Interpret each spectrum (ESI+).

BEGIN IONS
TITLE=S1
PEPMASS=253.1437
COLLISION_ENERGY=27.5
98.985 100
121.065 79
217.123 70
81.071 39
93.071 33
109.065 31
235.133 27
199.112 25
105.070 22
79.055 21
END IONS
Composition C14H21O4+; not identified further. (p = 1.00).
Annotated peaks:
- 235.133 = C14H19O3+ loss of H2O
- 217.123 = C14H17O2+ loss of 2 H2O
- 199.112 = C14H15O+ loss of 3 H2O
- 121.065 = C8H9O+ loss of C6H12O3
- 109.065 = C7H9O+ loss of C7H12O3
- 105.070 = C8H9+ loss of C6H12O4
- 93.071 = C7H9+ loss of C7H12O4
- 81.071 = C6H9+ loss of C8H12O4
- 79.055 = C6H7+ loss of C8H14O4

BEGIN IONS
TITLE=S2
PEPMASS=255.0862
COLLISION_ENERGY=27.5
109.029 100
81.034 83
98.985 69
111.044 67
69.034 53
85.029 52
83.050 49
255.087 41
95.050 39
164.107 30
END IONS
Mass differences fit C6H10O4 to 109.029. By mass alone: 111.044 C6H7O2+, 109.029 C6H5O2+, 95.050 C6H7O+, 85.029 C4H5O2+, 83.050 C5H7O+, 81.034 C5H5O+.

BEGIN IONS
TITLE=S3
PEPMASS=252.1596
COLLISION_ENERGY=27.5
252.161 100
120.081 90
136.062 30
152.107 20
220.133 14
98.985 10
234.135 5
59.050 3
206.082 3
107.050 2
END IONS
C14H22NO3+; most likely C14H21NO3 as [M+H]+. No structure assigned. (p = 0.83).
Annotated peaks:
- 252.161 = precursor
- 220.133 = C13H18NO2+ loss of CH4O
- 152.107 = C9H14NO+ loss of C5H8O2
- 120.081 = C8H10N+ loss of C6H12O3

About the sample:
Study organism: Nyssa sinensis
Acquired on: Q Exactive
Data set: Reference metabolome of Nyssa sinensis, several tissues, redundant spectra removed
